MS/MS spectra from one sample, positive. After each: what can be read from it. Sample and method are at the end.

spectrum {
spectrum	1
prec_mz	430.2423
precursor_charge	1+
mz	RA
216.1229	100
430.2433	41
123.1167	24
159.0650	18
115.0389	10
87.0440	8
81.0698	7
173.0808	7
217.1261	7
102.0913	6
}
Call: Likely COC(=O)CCC(=O)OCCN1C(C)(C)CC(OC(=O)CCC(=O)OC)CC1(C)C (C21H35NO8, [M+H]+). Likely class: Carboxylic acids and derivatives. Estimated probability 0.77. tR 198 s.
Structure candidates for C21H35NO8 [M+H]+, most likely first: COC(=O)CCC(=O)OCCN1C(C)(C)CC(OC(=O)CCC(=O)OC)CC1(C)C (0.77); other (0.23)
Peak assignments: 430.2433 = C21H36NO8+ precursor; 216.1229 = C10H18NO4+; 173.0808 = C8H13O4+; 159.0650 = C7H11O4+; 123.1167 = C9H15+; 115.0389 = C5H7O3+; 102.0913 = C5H12NO+; 87.0440 = C4H7O2+; 81.0698 = C6H9+

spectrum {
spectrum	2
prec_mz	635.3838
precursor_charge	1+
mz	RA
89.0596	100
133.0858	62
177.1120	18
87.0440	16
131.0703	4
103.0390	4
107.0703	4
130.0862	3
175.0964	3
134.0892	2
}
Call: Likely HO-PEG14-OH, OCCOCCOCCOCCOCCOCCOCCOCCOCCOCCOCCOCCOCCOCCO (C28H58O15, [M+H]+). Likely class: Organooxygen compounds. Estimated probability 0.83. tR 204 s.
Structure candidates for C28H58O15 [M+H]+, most likely first: HO-PEG14-OH, OCCOCCOCCOCCOCCOCCOCCOCCOCCOCCOCCOCCOCCOCCO (0.83); other (0.17)
Peak assignments: 177.1120 = C8H17O4+; 133.0858 = C6H13O3+; 131.0703 = C6H11O3+; 103.0390 = C4H7O3+; 89.0596 = C4H9O2+; 87.0440 = C4H7O2+

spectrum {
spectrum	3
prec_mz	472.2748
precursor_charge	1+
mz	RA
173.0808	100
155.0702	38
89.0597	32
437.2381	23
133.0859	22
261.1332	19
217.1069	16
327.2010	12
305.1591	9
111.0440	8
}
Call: Tentatively O=C(O)CCCCC(=O)OCCOCCOCCOCCOCCOCCOCCO or a related isomer (C20H38O11, [M+NH4]+). Estimated probability 0.51. tR 206 s.
Structure candidates for C20H38O11 [M+NH4]+, most likely first: O=C(O)CCCCC(=O)OCCOCCOCCOCCOCCOCCOCCO (0.42); other (0.58)
Peak assignments: 437.2381 = C20H37O10+; 327.2010 = C14H31O8+; 217.1069 = C10H17O5+; 173.0808 = C8H13O4+; 155.0702 = C8H11O3+; 133.0859 = C6H13O3+; 111.0440 = C6H7O2+; 89.0597 = C4H9O2+

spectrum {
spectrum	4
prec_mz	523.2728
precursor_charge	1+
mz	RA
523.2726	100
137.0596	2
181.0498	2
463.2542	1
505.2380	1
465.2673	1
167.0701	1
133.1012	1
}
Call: Best ion formula, uncertain: C22H44NaO12+. Another ion of the same compound would help confirm this. Estimated probability 0.71. tR 209 s.
Peak assignments: 523.2726 = C22H44NaO12+ precursor; 465.2673 = C20H42NaO10+; 463.2542 = C22H39O10+; 181.0498 = C9H9O4+; 167.0701 = C9H11O3+; 137.0596 = C8H9O2+; 133.1012 = C10H13+

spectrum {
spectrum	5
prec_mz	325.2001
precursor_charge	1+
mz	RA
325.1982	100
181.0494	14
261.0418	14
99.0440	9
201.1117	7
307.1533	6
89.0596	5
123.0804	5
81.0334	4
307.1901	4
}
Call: Precursor loses H2O to 307.1901. By mass alone: 123.0804 C8H11O+, 99.0440 C5H7O2+, 89.0596 C4H9O2+, 81.0334 C5H5O+. Formula: undetermined. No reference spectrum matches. tR 213 s.

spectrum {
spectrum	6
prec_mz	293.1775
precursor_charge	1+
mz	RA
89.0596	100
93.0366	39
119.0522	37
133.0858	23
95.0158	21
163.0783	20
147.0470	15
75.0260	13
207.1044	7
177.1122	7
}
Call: Formula candidates: C14H29O4S+ (96% of fragment height). If right, neutral C14H28O4S, [M+H]+. Under C14H29O4S+: assigned ions: 207.1044 C9H19O3S+, 163.0783 C7H15O2S+, 147.0470 C6H11O2S+, 119.0522 C5H11OS+, 95.0158 C2H7O2S+, 93.0366 C3H9OS+, 75.0260 C3H7S+. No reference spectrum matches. tR 216 s.

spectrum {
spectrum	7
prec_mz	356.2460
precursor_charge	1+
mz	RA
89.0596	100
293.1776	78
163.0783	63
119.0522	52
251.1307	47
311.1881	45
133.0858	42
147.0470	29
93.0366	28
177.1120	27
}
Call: Precursor loses C2H7N to 311.1881. By mass alone: 133.0858 C6H13O3+, 89.0596 C4H9O2+. Formula: undetermined. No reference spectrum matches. tR 216 s.

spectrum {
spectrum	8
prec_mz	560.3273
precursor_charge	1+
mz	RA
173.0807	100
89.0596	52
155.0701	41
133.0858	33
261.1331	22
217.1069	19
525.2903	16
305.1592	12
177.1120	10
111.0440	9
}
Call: Tentatively O=C(O)CCCCC(=O)OCCOCCOCCOCCOCCOCCOCCOCCOCCO or a related isomer (C24H46O13, [M+NH4]+). Estimated probability 0.51. tR 217 s.
Structure candidates for C24H46O13 [M+NH4]+, most likely first: O=C(O)CCCCC(=O)OCCOCCOCCOCCOCCOCCOCCOCCOCCO (0.41); other (0.59)
Peak assignments: 525.2903 = C24H45O12+; 305.1592 = C14H25O7+; 261.1331 = C12H21O6+; 217.1069 = C10H17O5+; 177.1120 = C8H17O4+; 173.0807 = C8H13O4+; 155.0701 = C8H11O3+; 133.0858 = C6H13O3+; 111.0440 = C6H7O2+; 89.0596 = C4H9O2+

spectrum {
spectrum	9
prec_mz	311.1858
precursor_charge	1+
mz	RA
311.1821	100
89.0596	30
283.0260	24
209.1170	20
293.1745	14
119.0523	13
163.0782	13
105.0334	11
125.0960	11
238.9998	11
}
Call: Precursor loses H2O to 293.1745. By mass alone: 125.0960 C8H13O+, 89.0596 C4H9O2+. Formula: undetermined. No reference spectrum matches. tR 218 s.

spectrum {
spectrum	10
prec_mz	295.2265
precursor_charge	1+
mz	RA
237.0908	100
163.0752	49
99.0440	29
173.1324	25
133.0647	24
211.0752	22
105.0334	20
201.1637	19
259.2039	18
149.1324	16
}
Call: Ion C18H31O3+, likely [M+H]+ of C18H30O3; structure open. tR 219 s.

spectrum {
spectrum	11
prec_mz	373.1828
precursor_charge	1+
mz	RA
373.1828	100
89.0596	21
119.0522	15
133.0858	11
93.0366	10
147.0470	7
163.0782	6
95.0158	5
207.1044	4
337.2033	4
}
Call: By mass alone: 133.0858 C6H13O3+, 89.0596 C4H9O2+. Formula: undetermined. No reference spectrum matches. tR 221 s.

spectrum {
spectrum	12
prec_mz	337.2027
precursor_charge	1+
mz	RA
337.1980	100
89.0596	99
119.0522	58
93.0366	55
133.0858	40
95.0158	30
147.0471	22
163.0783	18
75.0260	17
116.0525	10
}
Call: By mass alone: 133.0858 C6H13O3+, 89.0596 C4H9O2+. Formula: undetermined. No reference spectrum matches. tR 222 s.

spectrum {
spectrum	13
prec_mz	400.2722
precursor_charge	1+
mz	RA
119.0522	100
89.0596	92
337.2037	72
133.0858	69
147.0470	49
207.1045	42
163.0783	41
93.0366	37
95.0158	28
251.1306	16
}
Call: By mass alone: 133.0858 C6H13O3+, 89.0596 C4H9O2+. Formula: undetermined. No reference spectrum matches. tR 223 s.

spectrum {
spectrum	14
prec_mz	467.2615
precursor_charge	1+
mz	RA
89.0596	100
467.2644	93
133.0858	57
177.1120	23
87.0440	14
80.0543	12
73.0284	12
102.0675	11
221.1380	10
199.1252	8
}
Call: By mass alone: 133.0858 C6H13O3+, 89.0596 C4H9O2+, 87.0440 C4H7O2+, 73.0284 C3H5O2+. Formula candidates: C23H40NaO8+ (74% of fragment height). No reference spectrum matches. tR 223 s.

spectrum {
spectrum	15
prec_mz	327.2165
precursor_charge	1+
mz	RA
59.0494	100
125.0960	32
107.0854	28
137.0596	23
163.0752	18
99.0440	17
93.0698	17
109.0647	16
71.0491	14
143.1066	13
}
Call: Ion C18H31O5+, likely [M+H]+ of C18H30O5; structure open. Estimated probability 0.84. tR 224 s.
Peak assignments: 163.0752 = C10H11O2+; 143.1066 = C8H15O2+; 137.0596 = C8H9O2+; 125.0960 = C8H13O+; 109.0647 = C7H9O+; 107.0854 = C8H11+; 99.0440 = C5H7O2+; 93.0698 = C7H9+; 71.0491 = C4H7O+; 59.0494 = C3H7O+

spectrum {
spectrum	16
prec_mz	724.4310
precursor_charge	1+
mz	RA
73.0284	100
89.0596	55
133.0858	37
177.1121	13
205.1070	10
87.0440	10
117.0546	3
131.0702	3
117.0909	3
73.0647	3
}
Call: Ion C31H66NO17+, likely [M+NH4]+ of C31H62O17; structure open. Likely class: Carboxylic acids and derivatives. Estimated probability 0.82. tR 224 s.
Structure candidates for C31H62O17 [M+NH4]+, most likely first: O=C(O)CCOCCOCCOCCOCCOCCOCCOCCOCCOCCOCCOCCOCCOCCOCCO (0.15); O=COCCOCCOCCOCCOCCOCCOCCOCCOCCOCCOCCOCCOCCOCCOCCO (in silico) (0.10); COC(=O)COCCOCCOCCOCCOCCOCCOCCOCCOCCOCCOCCOCCOCCOCCO (0.08); other (0.67)
Peak assignments: 205.1070 = C9H17O5+; 177.1121 = C8H17O4+; 133.0858 = C6H13O3+; 89.0596 = C4H9O2+; 87.0440 = C4H7O2+; 73.0284 = C3H5O2+

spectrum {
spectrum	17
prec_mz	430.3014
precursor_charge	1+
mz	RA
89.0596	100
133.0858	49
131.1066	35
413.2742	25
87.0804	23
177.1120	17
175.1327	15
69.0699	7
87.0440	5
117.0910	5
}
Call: [M+NH4]+ of C19H40O9; best candidate, uncertain: CCCOCCOCCOCCOCCOCCOCCOCCOCCO. Likely class: Organooxygen compounds. Estimated probability 0.54. tR 225 s.
Structure candidates for C19H40O9 [M+NH4]+, most likely first: CCCOCCOCCOCCOCCOCCOCCOCCOCCO (0.54); CC(C)OCCOCCOCCOCCOCCOCCOCCOCCO (0.07); other (0.39)
Peak assignments: 413.2742 = C19H41O9+; 177.1120 = C8H17O4+; 175.1327 = C9H19O3+; 133.0858 = C6H13O3+; 131.1066 = C7H15O2+; 117.0910 = C6H13O2+; 89.0596 = C4H9O2+; 87.0804 = C5H11O+; 87.0440 = C4H7O2+; 69.0699 = C5H9+

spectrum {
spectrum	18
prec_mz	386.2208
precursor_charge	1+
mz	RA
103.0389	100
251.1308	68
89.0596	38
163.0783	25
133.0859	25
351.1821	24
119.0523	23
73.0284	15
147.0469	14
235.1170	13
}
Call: By mass alone: 133.0859 C6H13O3+, 103.0389 C4H7O3+, 89.0596 C4H9O2+, 73.0284 C3H5O2+. Formula: undetermined. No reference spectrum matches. tR 226 s.

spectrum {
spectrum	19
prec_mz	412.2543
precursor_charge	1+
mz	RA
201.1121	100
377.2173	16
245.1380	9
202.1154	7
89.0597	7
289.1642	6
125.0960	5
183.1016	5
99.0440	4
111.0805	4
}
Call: Ion C18H38NO9+, likely [M+NH4]+ of C18H34O9; structure open. Estimated probability 0.89. tR 227 s.
Structure candidates for C18H34O9 [M+NH4]+, most likely first: O=C(O)CCCCCCC(=O)OCCOCCOCCOCCOCCO (in silico) (0.20); other (0.80)
Peak assignments: 377.2173 = C18H33O8+; 201.1121 = C10H17O4+; 183.1016 = C10H15O3+; 125.0960 = C8H13O+; 99.0440 = C5H7O2+; 89.0597 = C4H9O2+

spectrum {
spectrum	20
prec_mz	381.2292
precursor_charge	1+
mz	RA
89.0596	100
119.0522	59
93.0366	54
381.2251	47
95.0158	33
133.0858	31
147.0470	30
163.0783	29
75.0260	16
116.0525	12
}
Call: By mass alone: 133.0858 C6H13O3+, 89.0596 C4H9O2+. Formula: undetermined. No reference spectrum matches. tR 228 s.

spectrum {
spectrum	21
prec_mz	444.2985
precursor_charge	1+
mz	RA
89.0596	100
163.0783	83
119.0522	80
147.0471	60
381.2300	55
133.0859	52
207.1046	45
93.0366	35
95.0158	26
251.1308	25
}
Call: By mass alone: 133.0859 C6H13O3+, 89.0596 C4H9O2+. Formula: undetermined. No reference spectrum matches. tR 229 s.

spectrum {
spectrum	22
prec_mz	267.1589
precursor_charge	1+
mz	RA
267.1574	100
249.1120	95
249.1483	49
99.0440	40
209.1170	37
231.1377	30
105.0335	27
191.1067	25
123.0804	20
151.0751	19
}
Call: Composition C15H23O4+; not identified further. This scan alone may not settle the call. Estimated probability 0.97. tR 230 s.
Structure candidates for C15H22O4 [M+H]+, most likely first: CC1=COC2OC3(C)CCC4C(C)CCC1C24OO3 (0.17); other (0.83)
Peak assignments: 267.1574 = C15H23O4+ precursor; 249.1483 = C15H21O3+; 231.1377 = C15H19O2+; 209.1170 = C12H17O3+; 191.1067 = C12H15O2+; 151.0751 = C9H11O2+; 123.0804 = C8H11O+; 105.0335 = C7H5O+; 99.0440 = C5H7O2+

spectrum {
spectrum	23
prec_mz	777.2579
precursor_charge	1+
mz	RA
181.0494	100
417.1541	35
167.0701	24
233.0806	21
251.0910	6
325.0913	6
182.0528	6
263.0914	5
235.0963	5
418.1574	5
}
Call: Ion C37H45O18+, likely [M+H]+ of C37H44O18; structure open. Likely class: Lignan glycosides. Estimated probability 0.82. tR 231 s.
Peak assignments: 417.1541 = C22H25O8+; 325.0913 = C15H17O8+; 263.0914 = C14H15O5+; 251.0910 = C13H15O5+; 235.0963 = C13H15O4+; 233.0806 = C13H13O4+; 181.0494 = C9H9O4+; 167.0701 = C9H11O3+

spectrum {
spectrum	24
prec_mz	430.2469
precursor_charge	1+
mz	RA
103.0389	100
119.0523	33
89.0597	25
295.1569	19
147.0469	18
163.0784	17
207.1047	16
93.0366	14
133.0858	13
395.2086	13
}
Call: Precursor loses H2O + NH3 to 395.2086. By mass alone: 133.0858 C6H13O3+, 103.0389 C4H7O3+, 89.0597 C4H9O2+. Formula candidates: C18H40NO8S+ (93% of fragment height). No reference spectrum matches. tR 231 s.

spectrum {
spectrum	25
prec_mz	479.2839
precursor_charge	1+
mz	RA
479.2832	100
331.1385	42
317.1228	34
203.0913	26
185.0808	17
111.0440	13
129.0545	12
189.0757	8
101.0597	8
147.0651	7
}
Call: By mass alone: 147.0651 C6H11O4+, 129.0545 C6H9O3+, 111.0440 C6H7O2+, 101.0597 C5H9O2+. Formula: undetermined. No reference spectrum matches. tR 232 s.

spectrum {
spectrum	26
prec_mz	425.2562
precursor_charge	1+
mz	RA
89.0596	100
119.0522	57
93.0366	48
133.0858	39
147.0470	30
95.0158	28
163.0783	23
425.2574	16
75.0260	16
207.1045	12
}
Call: Formula candidates: C20H41O7S+ (91% of fragment height). If right, neutral C20H40O7S, [M+H]+. Under C20H41O7S+: peaks explained: 207.1045 C9H19O3S+, 163.0783 C7H15O2S+, 147.0470 C6H11O2S+, 133.0858 C6H13O3+, 119.0522 C5H11OS+, 95.0158 C2H7O2S+, 93.0366 C3H9OS+, 89.0596 C4H9O2+, 75.0260 C3H7S+. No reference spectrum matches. tR 233 s.

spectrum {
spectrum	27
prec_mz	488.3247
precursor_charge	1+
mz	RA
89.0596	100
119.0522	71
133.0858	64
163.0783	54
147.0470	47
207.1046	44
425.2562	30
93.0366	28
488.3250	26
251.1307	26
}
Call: By mass alone: 133.0858 C6H13O3+, 89.0596 C4H9O2+. Formula: undetermined. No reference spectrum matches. tR 233 s.

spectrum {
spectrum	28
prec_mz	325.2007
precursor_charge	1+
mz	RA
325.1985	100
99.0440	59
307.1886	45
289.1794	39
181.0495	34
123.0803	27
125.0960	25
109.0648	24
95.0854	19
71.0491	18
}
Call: Precursor loses 2 H2O to 289.1794. By mass alone: 125.0960 C8H13O+, 123.0803 C8H11O+, 109.0648 C7H9O+, 99.0440 C5H7O2+, 95.0854 C7H11+, 71.0491 C4H7O+. Formula: undetermined. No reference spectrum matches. tR 234 s.

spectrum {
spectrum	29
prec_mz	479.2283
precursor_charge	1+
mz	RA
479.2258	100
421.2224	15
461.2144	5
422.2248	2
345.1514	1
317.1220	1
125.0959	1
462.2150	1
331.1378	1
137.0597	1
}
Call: Best ion formula, uncertain: C25H35O9+. This scan alone may not settle the call. Estimated probability 0.83. tR 236 s.
Structure candidates for C25H34O9 [M+H]+, most likely first: OCC1OC(OC(CCc2ccc(O)cc2)CC(O)CCc2ccc(O)cc2)C(O)C(O)C1O (0.28); OCC1OC(OC(CCc2ccc(O)cc2)C(O)CCCc2ccc(O)cc2)C(O)C(O)C1O (0.12); OCC1OC(OC(CCCCc2ccc(O)c(O)c2)CCc2ccc(O)cc2)C(O)C(O)C1O (0.03); other (0.57)
Peak assignments: 479.2258 = C25H35O9+ precursor; 421.2224 = C23H33O7+; 331.1378 = C15H23O8+; 317.1220 = C14H21O8+; 137.0597 = C8H9O2+; 125.0959 = C8H13O+

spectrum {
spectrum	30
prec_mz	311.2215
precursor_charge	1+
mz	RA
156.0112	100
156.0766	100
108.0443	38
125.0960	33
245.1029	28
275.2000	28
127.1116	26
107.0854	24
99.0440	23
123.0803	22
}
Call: Composition C18H31O4+; not identified further. This scan alone may not settle the call. Estimated probability 0.98. tR 236 s.
Peak assignments: 275.2000 = C18H27O2+; 127.1116 = C8H15O+; 125.0960 = C8H13O+; 123.0803 = C8H11O+; 107.0854 = C8H11+; 99.0440 = C5H7O2+

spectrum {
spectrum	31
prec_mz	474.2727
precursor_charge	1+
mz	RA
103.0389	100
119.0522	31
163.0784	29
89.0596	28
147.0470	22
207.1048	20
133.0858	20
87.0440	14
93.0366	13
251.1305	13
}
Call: By mass alone: 133.0858 C6H13O3+, 103.0389 C4H7O3+, 89.0596 C4H9O2+, 87.0440 C4H7O2+. Formula: undetermined. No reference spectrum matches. tR 237 s.

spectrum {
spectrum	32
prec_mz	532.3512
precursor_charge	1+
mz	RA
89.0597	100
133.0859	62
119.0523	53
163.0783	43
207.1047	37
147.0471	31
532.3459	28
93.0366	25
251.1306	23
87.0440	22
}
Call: Best ion formula, uncertain: C24H54NO9S+. This spectrum alone may not be enough to confirm it. Estimated probability 0.63. tR 239 s.
Structure candidates for C24H50O9S [M+NH4]+, most likely first: CCCCCCCCCCCCCCOCCOCCOCCOCCOCCOS(=O)(=O)O (0.30); other (0.70)
Peak assignments: 532.3459 = C24H54NO9S+ precursor; 251.1306 = C11H23O4S+; 207.1047 = C9H19O3S+; 163.0783 = C7H15O2S+; 147.0471 = C6H11O2S+; 133.0859 = C6H13O3+; 119.0523 = C5H11OS+; 93.0366 = C3H9OS+; 89.0597 = C4H9O2+; 87.0440 = C4H7O2+

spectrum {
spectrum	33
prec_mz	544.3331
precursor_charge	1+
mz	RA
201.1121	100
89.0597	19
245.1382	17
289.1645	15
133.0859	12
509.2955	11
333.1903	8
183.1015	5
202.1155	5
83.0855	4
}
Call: [M+NH4]+ of C24H46O12; best candidate, uncertain: O=C(CCCCCCC(=O)OCCOCCOCCOCCO)OCCOCCOCCOCCO. Likely class: Fatty Acyls. Estimated probability 0.62. tR 241 s.
Structure candidates for C24H46O12 [M+NH4]+, most likely first: O=C(CCCCCCC(=O)OCCOCCOCCOCCO)OCCOCCOCCOCCO (0.62); other (0.38)
Peak assignments: 509.2955 = C24H45O11+; 289.1645 = C14H25O6+; 245.1382 = C12H21O5+; 201.1121 = C10H17O4+; 183.1015 = C10H15O3+; 133.0859 = C6H13O3+; 89.0597 = C4H9O2+; 83.0855 = C6H11+

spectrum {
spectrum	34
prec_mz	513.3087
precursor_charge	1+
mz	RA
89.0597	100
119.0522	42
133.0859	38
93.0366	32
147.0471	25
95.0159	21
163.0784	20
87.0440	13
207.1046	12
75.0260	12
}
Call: Formula candidates: C24H49O9S+ (96% of fragment height). If right, neutral C24H48O9S, [M+H]+. Under C24H49O9S+: fragments: 207.1046 C9H19O3S+, 163.0784 C7H15O2S+, 147.0471 C6H11O2S+, 133.0859 C6H13O3+, 119.0522 C5H11OS+, 95.0159 C2H7O2S+, 93.0366 C3H9OS+, 89.0597 C4H9O2+, 87.0440 C4H7O2+, 75.0260 C3H7S+. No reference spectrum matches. tR 241 s.

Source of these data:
Source given for the study: built environment
MS platform: Q Exactive
Study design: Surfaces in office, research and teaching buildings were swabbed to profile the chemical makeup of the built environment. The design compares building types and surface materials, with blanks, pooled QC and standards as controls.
Sample metadata: method: C18 positive ESI Q Exactive Plus; material: plastic surface swab; extract: 50% ethanol; surface location: elevator_callButton; setting: research building
Project: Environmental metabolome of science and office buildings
